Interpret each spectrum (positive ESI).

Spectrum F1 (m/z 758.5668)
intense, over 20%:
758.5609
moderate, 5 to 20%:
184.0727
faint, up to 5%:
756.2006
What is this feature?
Tentatively the lipid PC 34:2 (C42H80NO8P, [M+H]+). Retention time: 9.4 min.

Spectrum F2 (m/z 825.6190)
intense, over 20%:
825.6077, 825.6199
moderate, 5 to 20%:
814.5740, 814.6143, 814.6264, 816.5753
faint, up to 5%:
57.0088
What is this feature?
Tentative composition C47H87NO8P+. What was isolated is the M+1 isotope of that ion. Retention time: 12.0 min.

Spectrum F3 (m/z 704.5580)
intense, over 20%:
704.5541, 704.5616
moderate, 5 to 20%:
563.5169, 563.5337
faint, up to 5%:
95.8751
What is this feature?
Likely formula C39H78NO7P ([M+H]+, ion C39H79NO7P+). Retention time: 12.7 min.
Fragment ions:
  563.5169: C33H72O4P+
  704.5541: C39H79NO7P+ (precursor)
  704.5616: C39H79NO7P+ (precursor)

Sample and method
Organism: Homo sapiens
Preparation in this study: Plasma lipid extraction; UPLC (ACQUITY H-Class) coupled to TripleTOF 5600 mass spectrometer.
Sample: clinical group: cervical cancer; material: plasma
Study: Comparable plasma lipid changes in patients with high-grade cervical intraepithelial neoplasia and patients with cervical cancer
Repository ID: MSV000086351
